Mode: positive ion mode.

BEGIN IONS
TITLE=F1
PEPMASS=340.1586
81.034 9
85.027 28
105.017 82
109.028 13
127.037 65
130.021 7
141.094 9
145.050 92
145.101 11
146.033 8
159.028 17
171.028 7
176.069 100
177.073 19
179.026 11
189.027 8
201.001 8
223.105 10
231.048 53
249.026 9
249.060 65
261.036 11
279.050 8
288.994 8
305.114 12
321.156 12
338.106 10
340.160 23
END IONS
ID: Small ions: 145.101 C11H13+, 105.017 C3H5O4+, 81.034 C5H5O+. RT = 1.7 min

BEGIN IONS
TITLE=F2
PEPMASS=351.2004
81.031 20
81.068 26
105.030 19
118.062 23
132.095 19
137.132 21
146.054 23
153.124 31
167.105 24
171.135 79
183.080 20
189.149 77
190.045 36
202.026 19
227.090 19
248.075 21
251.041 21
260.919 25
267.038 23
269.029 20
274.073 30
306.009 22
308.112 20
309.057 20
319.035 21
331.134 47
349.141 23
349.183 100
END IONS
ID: Tentative composition C16H31O8+. This scan alone may not settle the call. RT = 1.6 min

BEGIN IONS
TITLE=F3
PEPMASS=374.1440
107.086 8 C8H11+
118.034 8
128.040 12
132.043 9
133.086 8 C6H13O3+
145.028 12 C9H5O2+
175.077 12
177.055 69
178.060 19
180.072 8
188.976 10
195.063 100 C10H11O4+ (C6H13NO5 lost)
195.181 10
212.091 21 C10H14NO4+ (C6H10O5 lost)
239.071 9
241.141 8 C13H21O4+ (C3H3NO5 lost)
250.992 9
258.059 9 C10H12NO7+ (C6H12O2 lost)
274.127 10 C12H20NO6+ (C4H4O3 lost)
282.035 14
285.120 10
296.055 9
307.062 11
327.157 23
336.876 9
350.121 12
372.171 23
374.145 15 precursor
END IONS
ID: Tentative composition C16H24NO9+. RT = 1.7 min

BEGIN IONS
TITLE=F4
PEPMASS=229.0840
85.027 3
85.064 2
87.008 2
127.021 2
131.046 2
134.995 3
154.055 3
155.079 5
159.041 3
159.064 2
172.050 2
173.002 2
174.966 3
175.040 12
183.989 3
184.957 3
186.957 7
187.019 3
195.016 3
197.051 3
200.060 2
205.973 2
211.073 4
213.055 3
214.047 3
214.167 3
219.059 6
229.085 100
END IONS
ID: Composition C14H13O3+; not identified further. This scan alone may not settle the call. RT = 1.7 min

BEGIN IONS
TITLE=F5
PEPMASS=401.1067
109.028 4 C6H5O2+
133.102 5
145.026 18 C9H5O2+
145.048 8 C6H9O4+
159.030 5
177.053 100 C10H9O3+
178.058 10
201.158 7
237.181 8
238.198 5
241.143 5
250.054 6
293.088 8
299.093 5
311.096 5
369.117 9
END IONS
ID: Likely formula C17H20O11 ([M+H]+, ion C17H21O11+). This scan alone may not settle the call. RT = 1.8 min

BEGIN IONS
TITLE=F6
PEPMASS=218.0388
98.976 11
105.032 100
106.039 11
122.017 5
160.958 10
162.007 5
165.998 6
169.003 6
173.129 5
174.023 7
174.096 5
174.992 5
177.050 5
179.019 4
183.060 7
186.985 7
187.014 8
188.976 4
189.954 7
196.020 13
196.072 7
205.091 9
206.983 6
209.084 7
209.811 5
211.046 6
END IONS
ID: Candidate ion formulas, none certain: C10H8N3OS+ (31% of fragment height). RT = 1.6 min

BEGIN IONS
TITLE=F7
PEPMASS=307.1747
114.101 4 C5H12N3+ from *CCCCNC(=N)N
127.038 5 C6H7O3+ (C9H16N4 lost)
145.027 10 C9H5O2+ (C6H18N4O lost)
177.054 47 C10H9O3+ feruloyl acylium
178.057 4
248.128 2 C14H18NO3+ from *CCCCNC(=O)C=Cc1ccc(O)c(OC)c1
290.149 3 C15H20N3O3+ (NH3 lost)
307.175 100 precursor
END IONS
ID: [M+H]+ of C15H22N4O3, probably Feruloyl agmatine, COc1cc(C=CC(=O)NCCCCNC(=N)N)ccc1O. Class: Cinnamic acids and derivatives. RT = 1.7 min.
Candidates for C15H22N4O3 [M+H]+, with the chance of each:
- Feruloyl agmatine, COc1cc(C=CC(=O)NCCCCNC(=N)N)ccc1O, p=0.85
- not listed, p=0.15

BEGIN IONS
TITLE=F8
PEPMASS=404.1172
145.024 14
177.028 12
177.054 100 C10H9O3+
178.056 19
402.176 4
END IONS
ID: [M+NH4]+ of C16H18O11; probably O-Feruloylgalactaric acid, COc1cc(C=CC(=O)OC(C(=O)O)C(O)C(O)C(O)C(=O)O)ccc1O or a near isomer. This ion alone may not settle the call. RT = 1.7 min

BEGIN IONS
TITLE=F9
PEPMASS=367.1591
83.049 23 C5H7O+
93.066 11
97.064 9 C6H9O+
101.058 16 C5H9O2+
119.069 29 C5H11O3+
127.038 22 C6H7O3+
139.108 7
141.117 7
145.048 86 C6H9O4+
151.119 10
169.120 9 C10H17O2+ (C5H10O8 lost)
171.135 9
178.057 10
186.118 9
187.057 8 C8H11O5+ (C7H16O5 lost)
189.143 10
206.073 9
209.083 10
227.095 13
231.050 8
245.104 100
246.111 10
263.111 53 C11H19O7+ (C4H8O3 lost)
323.165 8 C14H27O8+ (CO2 lost)
325.055 14
343.031 10
353.035 8
365.094 13
END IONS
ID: Tentative composition C15H27O10+. RT = 1.7 min

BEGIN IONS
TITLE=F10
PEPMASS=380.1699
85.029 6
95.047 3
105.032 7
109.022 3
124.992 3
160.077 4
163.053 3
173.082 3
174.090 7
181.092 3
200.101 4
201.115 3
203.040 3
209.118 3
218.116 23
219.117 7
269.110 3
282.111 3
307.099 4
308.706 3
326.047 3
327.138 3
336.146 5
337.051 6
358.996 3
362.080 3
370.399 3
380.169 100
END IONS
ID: Tentative composition C19H26NO7+. This scan alone may not settle the call. RT = 1.6 min

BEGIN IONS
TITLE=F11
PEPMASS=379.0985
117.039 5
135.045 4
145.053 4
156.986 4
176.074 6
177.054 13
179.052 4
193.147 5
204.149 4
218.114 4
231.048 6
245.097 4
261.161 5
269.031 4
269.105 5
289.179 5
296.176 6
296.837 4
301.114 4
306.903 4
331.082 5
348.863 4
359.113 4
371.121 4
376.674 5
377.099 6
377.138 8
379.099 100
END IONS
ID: Tentative composition C16H20NaO9+. This ion alone may not settle the call. RT = 1.7 min

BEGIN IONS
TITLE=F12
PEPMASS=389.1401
85.028 5 C4H5O2+
145.026 25
147.042 5 C9H7O2+
167.067 3 C7H12NaO3+
172.987 4
177.052 50
178.057 9
187.959 3
207.063 5
208.135 4
227.119 3
248.102 4
269.113 4
279.078 4
283.848 5
290.982 4
303.102 75 C11H20NaO8+ (C4H6O2 lost)
333.109 4
364.905 3
387.143 7
389.140 100 precursor
END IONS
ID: Likely formula C15H26O10 ([M+Na]+, ion C15H26NaO10+). This scan alone may not settle the call. RT = 1.7 min

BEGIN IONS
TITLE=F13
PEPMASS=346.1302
91.054 9 C7H7+
140.068 7
149.066 5
180.079 5 C13H10N+ (C5H10O6 lost)
181.084 33 C10H13O3+ (C8H7NO3 lost)
182.085 6
195.102 32
214.125 5
220.998 6
225.111 100 C12H17O4+ (C6H3NO2 lost)
226.112 11
273.121 6
311.078 21
323.031 9
END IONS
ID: Tentative composition C18H20NO6+. This scan alone may not settle the call. RT = 1.6 min

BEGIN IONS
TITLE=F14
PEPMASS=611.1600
311.051 12 C17H11O6+
323.056 6 C11H15O11+
338.081 6
341.063 20 C18H13O7+
353.064 25 C19H13O7+
365.065 8
367.082 6 C13H19O12+
371.077 14
395.074 11
396.068 5
407.079 12 C15H19O13+
419.072 10
425.086 15 C15H21O14+ (C12H10O2 lost)
437.087 12 C16H21O14+ (C11H10O2 lost)
443.095 10 C22H19O10+ (C5H12O6 lost)
455.098 14 C16H23O15+ (C11H8O lost)
456.104 5
473.108 28
474.109 9
491.117 18 C23H23O12+ (C4H8O4 lost)
492.121 5
503.091 5
515.114 7 C25H23O12+ (C2H8O4 lost)
539.123 7
575.133 10 C27H27O14+ (2 H2O lost)
593.148 43 C27H29O15+ (H2O lost)
594.154 16
611.157 100 precursor
END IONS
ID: Tentative composition C27H31O16+. This scan alone may not settle the call. RT = 1.7 min

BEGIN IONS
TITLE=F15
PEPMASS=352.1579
97.027 17 C5H5O2+
99.046 6
105.014 10
121.061 18
127.038 33 C6H7O3+
130.047 9
135.114 6
137.135 10
145.047 36
155.142 49 C10H19O+ (C4H7NO8 lost)
165.069 6 C13H9+ (CH17NO9 lost)
171.141 9
173.153 58 C10H21O2+ (C4H5NO7 lost)
190.077 7
201.088 6 C13H13O2+ (CH13NO7 lost)
206.068 7
231.048 26
249.058 100 C9H13O8+ (C5H13NO lost)
250.105 20 C13H16NO4+ (CH10O5 lost)
251.105 18
267.003 6
268.105 6
272.104 7
290.144 7
293.078 6
308.926 7
320.057 9
350.089 8
END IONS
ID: Composition C14H26NO9+; not identified further. This scan alone may not settle the call. RT = 1.8 min

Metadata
Sample origin: Citrus sinensis
Mass spectrometer: maXis 4G
Preparation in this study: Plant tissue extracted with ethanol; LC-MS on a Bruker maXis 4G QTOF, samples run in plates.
Run details: material: Roots; hlb disease rating: 3; strain: Temple; genotype: rootstock: Cleopatra Mandarin
Data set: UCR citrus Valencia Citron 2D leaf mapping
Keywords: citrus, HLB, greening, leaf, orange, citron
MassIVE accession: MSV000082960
